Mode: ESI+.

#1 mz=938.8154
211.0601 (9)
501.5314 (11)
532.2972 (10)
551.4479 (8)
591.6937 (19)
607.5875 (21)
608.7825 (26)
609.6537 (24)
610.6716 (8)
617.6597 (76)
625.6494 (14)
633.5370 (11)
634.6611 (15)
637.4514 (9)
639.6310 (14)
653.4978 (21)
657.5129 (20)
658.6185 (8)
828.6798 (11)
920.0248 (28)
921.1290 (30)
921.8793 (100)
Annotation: Fragments: 625.6494 C41H85O3+, 617.6597 C43H85O+, 609.6537 C41H85O2+. Tentative composition C60H108NO6+. Eluted at 4218 s.

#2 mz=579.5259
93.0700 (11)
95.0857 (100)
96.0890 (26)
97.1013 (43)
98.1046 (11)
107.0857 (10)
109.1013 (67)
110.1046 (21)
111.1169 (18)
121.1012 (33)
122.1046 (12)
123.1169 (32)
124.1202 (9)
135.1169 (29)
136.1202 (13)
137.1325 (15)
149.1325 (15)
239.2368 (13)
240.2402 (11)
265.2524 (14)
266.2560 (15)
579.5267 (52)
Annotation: Tentative formulas, best first: C39H67N2O+ (71% of fragment height). Low-mass fragments fit 149.1325 C11H17+, 135.1169 C10H15+, 123.1169 C9H15+, 121.1012 C9H13+, 111.1169 C8H15+, 109.1013 C8H13+, 97.1013 C7H13+, 95.0857 C7H11+. Eluted at 4244 s.

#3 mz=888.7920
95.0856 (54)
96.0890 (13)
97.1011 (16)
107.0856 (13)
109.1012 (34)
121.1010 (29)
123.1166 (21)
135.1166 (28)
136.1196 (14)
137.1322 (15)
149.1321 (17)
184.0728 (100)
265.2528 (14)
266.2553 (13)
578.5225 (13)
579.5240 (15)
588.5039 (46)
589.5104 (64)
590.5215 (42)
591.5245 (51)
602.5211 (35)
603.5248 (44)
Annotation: Low-mass fragments fit 149.1321 C11H17+, 137.1322 C10H17+, 135.1166 C10H15+, 123.1166 C9H15+, 121.1010 C9H13+, 109.1012 C8H13+, 97.1011 C7H13+, 95.0856 C7H11+. Eluted at 4185 s.

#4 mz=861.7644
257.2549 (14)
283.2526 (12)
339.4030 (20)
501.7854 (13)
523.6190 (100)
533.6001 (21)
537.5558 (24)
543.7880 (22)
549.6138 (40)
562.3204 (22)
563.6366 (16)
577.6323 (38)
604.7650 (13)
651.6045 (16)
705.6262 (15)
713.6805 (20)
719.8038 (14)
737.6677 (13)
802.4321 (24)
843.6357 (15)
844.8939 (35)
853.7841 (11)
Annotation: Tentative composition C53H101N2O6+. Another ion of the same compound would help confirm this. Eluted at 4153 s.

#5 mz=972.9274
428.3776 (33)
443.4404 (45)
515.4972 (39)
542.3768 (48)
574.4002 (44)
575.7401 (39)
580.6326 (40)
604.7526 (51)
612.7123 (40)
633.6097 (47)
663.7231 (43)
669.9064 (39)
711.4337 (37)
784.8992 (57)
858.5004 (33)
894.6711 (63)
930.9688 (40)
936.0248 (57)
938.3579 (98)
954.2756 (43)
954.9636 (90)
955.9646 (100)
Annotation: Tentative composition C63H122NO5+. A better scan would help confirm this. Eluted at 4410 s.

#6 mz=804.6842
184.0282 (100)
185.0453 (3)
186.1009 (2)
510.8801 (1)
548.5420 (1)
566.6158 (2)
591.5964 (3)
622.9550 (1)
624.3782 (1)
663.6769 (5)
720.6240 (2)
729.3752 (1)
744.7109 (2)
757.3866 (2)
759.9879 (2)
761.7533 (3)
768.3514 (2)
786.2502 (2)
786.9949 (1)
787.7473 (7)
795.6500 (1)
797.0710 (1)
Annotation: Tentative composition C46H95NO7P+. A better scan would help confirm this. Eluted at 4478 s.

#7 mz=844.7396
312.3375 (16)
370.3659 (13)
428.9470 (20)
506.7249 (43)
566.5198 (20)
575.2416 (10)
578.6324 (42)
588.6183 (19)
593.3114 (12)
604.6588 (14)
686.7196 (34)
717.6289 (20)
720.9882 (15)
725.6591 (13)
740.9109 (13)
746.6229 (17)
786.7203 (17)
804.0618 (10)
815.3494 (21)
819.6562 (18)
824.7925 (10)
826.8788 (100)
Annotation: Tentative composition C53H98NO6+. Eluted at 4145 s.

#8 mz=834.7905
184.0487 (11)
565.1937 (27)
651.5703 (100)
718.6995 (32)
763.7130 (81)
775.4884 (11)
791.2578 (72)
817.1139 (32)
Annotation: Tentative composition C53H104NO5+. Eluted at 4296 s.

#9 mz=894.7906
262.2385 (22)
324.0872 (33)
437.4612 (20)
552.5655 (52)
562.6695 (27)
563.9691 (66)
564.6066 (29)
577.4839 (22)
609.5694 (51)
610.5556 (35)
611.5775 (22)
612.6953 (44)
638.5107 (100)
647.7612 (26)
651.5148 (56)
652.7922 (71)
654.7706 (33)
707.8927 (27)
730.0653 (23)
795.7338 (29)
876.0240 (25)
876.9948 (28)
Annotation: Fragment formulas: 638.5107 C41H68NO4+, 610.5556 C41H72NO2+. Tentative composition C58H104NO5+. Eluted at 4236 s.

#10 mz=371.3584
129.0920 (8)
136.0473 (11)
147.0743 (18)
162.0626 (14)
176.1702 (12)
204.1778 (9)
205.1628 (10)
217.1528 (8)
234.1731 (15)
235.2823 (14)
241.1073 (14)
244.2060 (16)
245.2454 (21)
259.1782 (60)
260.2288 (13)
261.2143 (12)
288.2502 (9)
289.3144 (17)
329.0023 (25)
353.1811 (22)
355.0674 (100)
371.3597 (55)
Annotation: Not annotated. Eluted at 4378 s.

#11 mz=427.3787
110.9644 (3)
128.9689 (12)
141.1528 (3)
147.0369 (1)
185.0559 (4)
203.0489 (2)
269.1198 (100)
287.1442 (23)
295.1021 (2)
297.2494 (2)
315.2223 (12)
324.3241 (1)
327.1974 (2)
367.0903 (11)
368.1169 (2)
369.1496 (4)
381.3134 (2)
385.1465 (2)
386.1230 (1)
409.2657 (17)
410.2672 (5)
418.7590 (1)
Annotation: Ion formula C26H51O4+; adduct and structure open. A better scan would help confirm this. Much of the strong signal is not assigned to this ion. Eluted at 4704 s.

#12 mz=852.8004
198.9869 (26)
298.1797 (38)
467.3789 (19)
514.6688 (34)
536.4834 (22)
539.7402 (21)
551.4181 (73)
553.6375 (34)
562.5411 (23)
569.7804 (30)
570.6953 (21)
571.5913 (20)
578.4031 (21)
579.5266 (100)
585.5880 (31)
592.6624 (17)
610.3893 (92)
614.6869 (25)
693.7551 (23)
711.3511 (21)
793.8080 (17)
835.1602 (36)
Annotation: Tentative composition C53H106NO6+. Eluted at 4294 s.

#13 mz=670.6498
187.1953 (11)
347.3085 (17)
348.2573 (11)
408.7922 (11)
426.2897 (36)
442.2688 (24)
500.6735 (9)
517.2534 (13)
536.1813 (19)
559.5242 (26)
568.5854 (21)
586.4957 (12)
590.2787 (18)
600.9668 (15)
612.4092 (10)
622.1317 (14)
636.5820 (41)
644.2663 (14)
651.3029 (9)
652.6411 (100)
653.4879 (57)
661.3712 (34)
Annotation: Tentative composition C45H84NO2+. Eluted at 4434 s.

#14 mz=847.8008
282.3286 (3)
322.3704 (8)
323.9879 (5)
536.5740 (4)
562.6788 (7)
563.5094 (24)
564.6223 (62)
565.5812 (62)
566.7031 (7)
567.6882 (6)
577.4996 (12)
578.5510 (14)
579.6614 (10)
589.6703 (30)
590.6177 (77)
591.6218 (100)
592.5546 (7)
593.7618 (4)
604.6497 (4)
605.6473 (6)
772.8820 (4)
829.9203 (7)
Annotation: Tentative composition C55H105O5+. What was isolated is the M+2 isotope of that ion. Eluted at 4320 s.

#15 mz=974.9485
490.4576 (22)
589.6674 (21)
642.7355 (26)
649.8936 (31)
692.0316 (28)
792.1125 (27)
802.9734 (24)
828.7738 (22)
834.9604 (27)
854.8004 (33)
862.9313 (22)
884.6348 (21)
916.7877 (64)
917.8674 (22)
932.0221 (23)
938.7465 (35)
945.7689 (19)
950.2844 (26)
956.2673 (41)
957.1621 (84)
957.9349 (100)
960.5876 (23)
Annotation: Tentative composition C63H124NO5+. Another ion of the same compound would help confirm this. Eluted at 4474 s.

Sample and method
Organism: Homo sapiens
MS platform: LTQ Orbitrap Velos
Preparation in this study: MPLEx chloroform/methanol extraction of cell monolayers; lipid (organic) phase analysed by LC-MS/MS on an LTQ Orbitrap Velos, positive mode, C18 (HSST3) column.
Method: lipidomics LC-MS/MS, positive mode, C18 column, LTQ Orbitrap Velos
Treatment: pandemic H1N1 influenza virus (Cal04)
Extract: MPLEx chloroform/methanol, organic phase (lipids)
Time: 24 h
Material: cultured lung cells, lipid extract
Strain: Calu-3
Study: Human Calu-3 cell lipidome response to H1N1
